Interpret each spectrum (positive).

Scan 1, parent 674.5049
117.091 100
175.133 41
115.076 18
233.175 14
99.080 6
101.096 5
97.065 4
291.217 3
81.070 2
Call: [M+NH4]+ of C33H68O12, probably PPG (11), CC(O)COC(C)COC(C)COC(C)COC(C)COC(C)COC(C)COC(C)COC(C)COC(C)COC(C)CO. Class: Organooxygen compounds. (p = 0.71). RT 9.7 min.
Ranked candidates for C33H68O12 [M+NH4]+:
0.71 PPG (11), CC(O)COC(C)COC(C)COC(C)COC(C)COC(C)COC(C)COC(C)COC(C)COC(C)COC(C)CO
0.29 something else
Annotated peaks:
99.080 = C6H11O+
101.096 = C6H13O+
115.076 = C6H11O2+
117.091 = C6H13O2+
175.133 = C9H19O3+
233.175 = C12H25O4+

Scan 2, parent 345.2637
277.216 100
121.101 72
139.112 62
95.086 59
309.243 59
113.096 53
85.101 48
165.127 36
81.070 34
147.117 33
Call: A weak lead: FA 18:1;O3 methyl ester, C19H36O5, [M+H]+. (p = 0.54). RT 10.1 min.
Annotated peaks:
81.070 = C6H9+
85.101 = C6H13+
95.086 = C7H11+
113.096 = C7H13O+
121.101 = C9H13+
139.112 = C9H15O+
147.117 = C11H15+
165.127 = C11H17O+
277.216 = C18H29O2+ loss of CH8O3
309.243 = C19H33O3+ loss of 2 H2O

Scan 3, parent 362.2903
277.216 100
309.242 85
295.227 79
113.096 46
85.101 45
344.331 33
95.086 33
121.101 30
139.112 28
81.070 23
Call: A weak lead: FA 18:1;O3 methyl ester, C19H36O5, [M+NH4]+. (p = 0.56). RT 9.7 min.
Annotated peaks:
81.070 = C6H9+
85.101 = C6H13+
95.086 = C7H11+
113.096 = C7H13O+
121.101 = C9H13+
139.112 = C9H15O+
277.216 = C18H29O2+ loss of CH11NO3
295.227 = C18H31O3+ loss of CH9NO2
309.242 = C19H33O3+ loss of 2 H2O + NH3

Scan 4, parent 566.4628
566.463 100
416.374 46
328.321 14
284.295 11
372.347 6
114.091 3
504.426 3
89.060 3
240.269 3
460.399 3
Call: Best ion formula, uncertain: C30H64NO8+. (p = 0.61). RT 9.6 min.
Ranked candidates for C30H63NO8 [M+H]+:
0.22 CCCCCCCCCCCCCCN(CCOCCOCCOCCO)CCOCCOCCOCCO (in silico)
0.78 something else
Annotated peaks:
114.091 = C6H12NO+
240.269 = C16H34N+
284.295 = C18H38NO+
328.321 = C20H42NO2+
372.347 = C22H46NO3+
416.374 = C24H50NO4+
460.399 = C26H54NO5+
504.426 = C28H58NO6+ loss of C2H6O2
566.463 = C30H64NO8+ precursor

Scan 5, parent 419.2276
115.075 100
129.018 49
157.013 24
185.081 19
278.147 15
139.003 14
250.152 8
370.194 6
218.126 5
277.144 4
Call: Tentatively CCCCOC(=O)COC(=O)CC(O)(CC(=O)OCCCC)C(=O)OCCCC or a related isomer (C20H34O9, [M+H]+). (p = 0.51). RT 10.0 min.
Annotated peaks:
115.075 = C6H11O2+
129.018 = C5H5O4+
157.013 = C6H5O5+
185.081 = C9H13O4+

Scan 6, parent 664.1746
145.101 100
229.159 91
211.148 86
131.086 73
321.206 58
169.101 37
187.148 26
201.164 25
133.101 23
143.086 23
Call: Low-mass fragments fit 169.101 C13H13+, 145.101 C11H13+, 143.086 C11H11+, 133.101 C10H13+, 131.086 C10H11+. RT 9.8 min.

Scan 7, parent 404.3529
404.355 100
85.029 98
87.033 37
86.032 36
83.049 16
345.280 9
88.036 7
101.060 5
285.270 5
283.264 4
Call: Low-mass fragments fit 101.060 C5H9O2+, 85.029 C4H5O2+, 83.049 C5H7O+. RT 10.1 min.

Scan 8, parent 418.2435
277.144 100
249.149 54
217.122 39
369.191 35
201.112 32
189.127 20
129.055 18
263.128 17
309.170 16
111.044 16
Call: Ion C20H36NO8+, likely [M+NH4]+ of C20H32O8; structure open. (p = 0.95). RT 10.1 min.
Annotated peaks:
111.044 = C6H7O2+
129.055 = C6H9O3+
189.127 = C13H17O+
201.112 = C10H17O4+
217.122 = C14H17O2+
309.170 = C17H25O5+
369.191 = C19H29O7+ loss of CH7NO

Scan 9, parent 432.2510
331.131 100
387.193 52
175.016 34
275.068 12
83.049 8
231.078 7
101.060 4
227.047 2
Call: Ranked ion formulas (unconfirmed): C21H39NO6P+ 0.64. Assuming C21H39NO6P+: fragments: 387.193 C19H32O6P+, 331.131 C15H24O6P+, 275.068 C11H16O6P+, 231.078 C10H16O4P+, 175.016 C6H8O4P+, 83.049 C5H7O+. Losses from the precursor: C2H7N to 387.193. RT 9.6 min.

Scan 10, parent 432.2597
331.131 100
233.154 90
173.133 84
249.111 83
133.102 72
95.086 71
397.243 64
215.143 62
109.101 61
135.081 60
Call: Ion C21H38NO8+, likely [M+NH4]+ of C21H34O8; structure open. This scan alone may not settle the call. (p = 0.92). RT 9.9 min.
Annotated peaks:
95.086 = C7H11+
109.101 = C8H13+
133.102 = C10H13+
135.081 = C9H11O+
173.133 = C13H17+
215.143 = C15H19O+
233.154 = C15H21O2+

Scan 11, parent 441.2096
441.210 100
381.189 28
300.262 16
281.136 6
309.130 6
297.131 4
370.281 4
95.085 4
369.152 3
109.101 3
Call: Ion C20H34NaO9+, likely [M+Na]+ of C20H34O9; structure open. (p = 0.87). RT 10.0 min.
Annotated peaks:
95.085 = C7H11+
109.101 = C8H13+
281.136 = C13H22NaO5+
297.131 = C13H22NaO6+
309.130 = C14H22NaO6+
369.152 = C16H26NaO8+ loss of C4H8O
381.189 = C18H30NaO7+ loss of C2H4O2
441.210 = C20H34NaO9+ precursor

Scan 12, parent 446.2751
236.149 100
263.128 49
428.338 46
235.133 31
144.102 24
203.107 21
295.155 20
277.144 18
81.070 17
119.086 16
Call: Best ion formula, uncertain: C22H40NO8+. This scan alone may not settle the call. (p = 0.89). RT 10.1 min.
Annotated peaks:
81.070 = C6H9+
119.086 = C9H11+
203.107 = C13H15O2+
235.133 = C14H19O3+
236.149 = C10H22NO5+

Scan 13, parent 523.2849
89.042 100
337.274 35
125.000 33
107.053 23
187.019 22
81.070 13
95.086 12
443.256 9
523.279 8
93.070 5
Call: Low-mass fragments fit 95.086 C7H11+, 93.070 C7H9+, 81.070 C6H9+. RT 10.1 min.

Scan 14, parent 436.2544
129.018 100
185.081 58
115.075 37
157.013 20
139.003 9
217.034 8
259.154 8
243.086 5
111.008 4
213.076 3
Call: Tentatively CCCCOC(=O)COC(=O)CC(O)(CC(=O)OCCCC)C(=O)OCCCC or a related isomer (C20H34O9, [M+NH4]+). (p = 0.52). RT 10.0 min.
Annotated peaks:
115.075 = C6H11O2+
129.018 = C5H5O4+
157.013 = C6H5O5+
185.081 = C9H13O4+
217.034 = C8H9O7+
259.154 = C13H23O5+

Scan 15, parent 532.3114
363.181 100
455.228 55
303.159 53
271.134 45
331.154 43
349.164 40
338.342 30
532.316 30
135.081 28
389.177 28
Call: Best ion formula, uncertain: C26H46NO10+. This scan alone may not settle the call. (p = 0.80). RT 10.1 min.
Annotated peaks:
135.081 = C9H11O+
271.134 = C17H19O3+
338.342 = C22H44NO+
455.228 = C23H35O9+ loss of C3H11NO
532.316 = C26H46NO10+ precursor

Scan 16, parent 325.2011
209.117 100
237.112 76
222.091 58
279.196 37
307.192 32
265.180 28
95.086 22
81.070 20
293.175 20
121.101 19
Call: Ion C18H29O5+, likely [M+H]+ of C18H28O5; structure open. (p = 0.71). RT 9.9 min.
Annotated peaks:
81.070 = C6H9+
95.086 = C7H11+
121.101 = C9H13+
209.117 = C12H17O3+
237.112 = C13H17O4+ loss of C5H12O
265.180 = C16H25O3+ loss of C2H4O2
279.196 = C17H27O3+ loss of CH2O2
293.175 = C17H25O4+ loss of CH4O
307.192 = C18H27O4+ loss of H2O

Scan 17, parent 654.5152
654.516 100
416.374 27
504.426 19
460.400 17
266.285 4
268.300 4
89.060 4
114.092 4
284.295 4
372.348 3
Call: Best ion formula, uncertain: C34H72NO10+. This ion alone may not settle the call. (p = 0.55). RT 9.6 min.
Annotated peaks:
114.092 = C6H12NO+
266.285 = C18H36N+
268.300 = C18H38N+
284.295 = C18H38NO+
372.348 = C22H46NO3+
416.374 = C24H50NO4+
460.400 = C26H54NO5+
504.426 = C28H58NO6+
654.516 = C34H72NO10+ precursor

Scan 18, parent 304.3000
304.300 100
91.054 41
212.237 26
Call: Benzododecinium, CCCCCCCCCCCC[N+](C)(C)Cc1ccccc1 or a close isomer (C21H38N, [M]+). (p = 0.97). RT 9.9 min.
Ranked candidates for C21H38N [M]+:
0.97 Benzododecinium, CCCCCCCCCCCC[N+](C)(C)Cc1ccccc1
0.03 something else
Annotated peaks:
91.054 = C7H7+
212.237 = C14H30N+ loss of C7H8
304.300 = C21H38N+ precursor

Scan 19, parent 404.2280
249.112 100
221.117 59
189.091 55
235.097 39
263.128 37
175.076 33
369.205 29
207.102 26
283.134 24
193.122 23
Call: Ion C19H34NO8+, likely [M+NH4]+ of C19H30O8; structure open. (p = 0.94). RT 9.9 min.
Annotated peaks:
175.076 = C11H11O2+
189.091 = C12H13O2+
193.122 = C12H17O2+
207.102 = C12H15O3+
221.117 = C13H17O3+

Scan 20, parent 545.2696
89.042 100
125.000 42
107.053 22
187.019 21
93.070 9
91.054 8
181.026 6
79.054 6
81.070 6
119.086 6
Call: Ranked ion formulas (unconfirmed): C27H46O7PS+ 0.18. Low-mass fragments fit 119.086 C9H11+, 93.070 C7H9+, 91.054 C7H7+, 81.070 C6H9+, 79.054 C6H7+. RT 9.9 min.

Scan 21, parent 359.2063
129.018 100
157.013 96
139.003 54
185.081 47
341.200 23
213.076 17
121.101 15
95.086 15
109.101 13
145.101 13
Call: Ion C18H31O7+, likely [M+H]+ of C18H30O7; structure open. (p = 0.90). RT 10.1 min.
Annotated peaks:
95.086 = C7H11+
109.101 = C8H13+
121.101 = C9H13+
129.018 = C5H5O4+
145.101 = C11H13+
157.013 = C6H5O5+
185.081 = C9H13O4+
213.076 = C10H13O5+

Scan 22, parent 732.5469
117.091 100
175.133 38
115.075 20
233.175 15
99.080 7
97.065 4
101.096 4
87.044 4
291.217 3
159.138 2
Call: [M+NH4]+ of C36H74O13, probably PPG (12), CC(O)COC(C)COC(C)COC(C)COC(C)COC(C)COC(C)COC(C)COC(C)COC(C)COC(C)COC(C)CO. (p = 0.89). RT 10.0 min.
Ranked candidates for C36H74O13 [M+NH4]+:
0.89 PPG (12), CC(O)COC(C)COC(C)COC(C)COC(C)COC(C)COC(C)COC(C)COC(C)COC(C)COC(C)COC(C)CO
0.11 something else
Annotated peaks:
97.065 = C6H9O+
99.080 = C6H11O+
115.075 = C6H11O2+
117.091 = C6H13O2+
175.133 = C9H19O3+
233.175 = C12H25O4+

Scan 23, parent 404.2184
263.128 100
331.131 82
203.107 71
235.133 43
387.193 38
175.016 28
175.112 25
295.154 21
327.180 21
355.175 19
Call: Best ion formula, uncertain: C21H30N3O5+. This ion alone may not settle the call. (p = 0.72). RT 9.7 min.
Annotated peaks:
175.112 = C12H15O+
203.107 = C13H15O2+
235.133 = C14H19O3+
263.128 = C15H19O4+
295.154 = C16H23O5+

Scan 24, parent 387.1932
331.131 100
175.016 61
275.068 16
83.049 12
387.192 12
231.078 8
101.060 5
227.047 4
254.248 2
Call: Ion C21H27N2O5+, likely [M+H]+ of C21H26N2O5; structure open. RT 9.7 min.

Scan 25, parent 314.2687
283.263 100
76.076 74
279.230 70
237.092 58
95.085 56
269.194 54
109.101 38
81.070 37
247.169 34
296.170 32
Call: Composition C18H36NO3+; not identified further. RT 10.1 min.

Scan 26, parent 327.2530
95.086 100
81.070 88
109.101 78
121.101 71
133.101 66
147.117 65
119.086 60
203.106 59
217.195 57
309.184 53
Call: A weak lead: MG 16:2, C19H34O4, [M+H]+. (p = 0.54). RT 10.0 min.
Annotated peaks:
81.070 = C6H9+
95.086 = C7H11+
109.101 = C8H13+
119.086 = C9H11+
121.101 = C9H13+
133.101 = C10H13+
147.117 = C11H15+
217.195 = C16H25+

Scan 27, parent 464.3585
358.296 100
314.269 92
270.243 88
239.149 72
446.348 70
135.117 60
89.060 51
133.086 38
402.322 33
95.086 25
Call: Best ion formula, uncertain: C24H50NO7+. This scan alone may not settle the call. (p = 0.89). RT 9.8 min.
Annotated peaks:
95.086 = C7H11+
135.117 = C10H15+
239.149 = C10H23O6+
270.243 = C16H32NO2+
314.269 = C18H36NO3+
358.296 = C20H40NO4+
402.322 = C22H44NO5+ loss of C2H6O2
446.348 = C24H48NO6+ loss of H2O

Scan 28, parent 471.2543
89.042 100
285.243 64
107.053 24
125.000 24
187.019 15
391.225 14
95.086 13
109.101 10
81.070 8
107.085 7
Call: Low-mass fragments fit 109.101 C8H13+, 107.085 C8H11+, 95.086 C7H11+, 81.070 C6H9+. RT 9.8 min.

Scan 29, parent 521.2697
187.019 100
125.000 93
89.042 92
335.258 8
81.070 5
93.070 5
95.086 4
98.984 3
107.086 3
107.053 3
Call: Ranked ion formulas (unconfirmed): C25H46O7PS+ 0.08. RT 9.8 min.

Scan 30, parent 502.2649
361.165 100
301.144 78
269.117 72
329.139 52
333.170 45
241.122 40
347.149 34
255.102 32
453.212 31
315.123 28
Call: Ion C24H40NO10+, likely [M+NH4]+ of C24H36O10; structure open. Some main peaks are unassigned, so the spectrum may be mixed. RT 10.1 min.

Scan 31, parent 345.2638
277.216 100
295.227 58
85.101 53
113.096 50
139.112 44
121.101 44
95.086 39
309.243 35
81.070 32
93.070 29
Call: A weak lead: FA 18:1;O3 methyl ester, C19H36O5, [M+H]+. (p = 0.54). RT 9.7 min.
Annotated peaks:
81.070 = C6H9+
85.101 = C6H13+
93.070 = C7H9+
95.086 = C7H11+
113.096 = C7H13O+
121.101 = C9H13+
139.112 = C9H15O+
277.216 = C18H29O2+ loss of CH8O3
295.227 = C18H31O3+ loss of CH6O2
309.243 = C19H33O3+ loss of 2 H2O

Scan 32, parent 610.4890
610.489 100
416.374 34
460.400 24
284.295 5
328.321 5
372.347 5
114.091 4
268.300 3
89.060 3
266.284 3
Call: Best ion formula, uncertain: C32H68NO9+. (p = 0.55). RT 9.6 min.
Ranked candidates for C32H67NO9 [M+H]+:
0.14 CCCCCCCCCCCCCCN(CCOCCOCCOCCO)CCOCCOCCOCCOCCO (in silico)
0.86 something else
Annotated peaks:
114.091 = C6H12NO+
266.284 = C18H36N+
268.300 = C18H38N+
284.295 = C18H38NO+
328.321 = C20H42NO2+
372.347 = C22H46NO3+
416.374 = C24H50NO4+
460.400 = C26H54NO5+
610.489 = C32H68NO9+ precursor

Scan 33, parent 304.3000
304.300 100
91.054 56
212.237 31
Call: Benzododecinium, CCCCCCCCCCCC[N+](C)(C)Cc1ccccc1 or a close isomer (C21H38N, [M]+). (p = 0.97). RT 9.8 min.
Ranked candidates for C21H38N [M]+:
0.97 Benzododecinium, CCCCCCCCCCCC[N+](C)(C)Cc1ccccc1
0.03 something else
Annotated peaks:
91.054 = C7H7+
212.237 = C14H30N+ loss of C7H8
304.300 = C21H38N+ precursor

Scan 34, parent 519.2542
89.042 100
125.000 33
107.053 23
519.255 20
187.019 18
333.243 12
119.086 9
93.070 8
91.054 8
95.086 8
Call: Best ion formula, uncertain: C25H44O7PS+. (p = 0.70). RT 9.6 min.
Annotated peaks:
89.042 = C4H9S+
91.054 = C7H7+
93.070 = C7H9+
95.086 = C7H11+
107.053 = C4H11OS+
119.086 = C9H11+
125.000 = C2H6O4P+
333.243 = C21H33O3+
519.255 = C25H44O7PS+ precursor

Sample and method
Source given for the study: environmental samples
MS platform: Q Exactive
Study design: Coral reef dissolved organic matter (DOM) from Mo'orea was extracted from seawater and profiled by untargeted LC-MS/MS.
Material: seawater DOM (PPL extract)
Method: Q Exactive LC-MS/MS, PPL extract
Setting: coral reef, Mo'orea
Data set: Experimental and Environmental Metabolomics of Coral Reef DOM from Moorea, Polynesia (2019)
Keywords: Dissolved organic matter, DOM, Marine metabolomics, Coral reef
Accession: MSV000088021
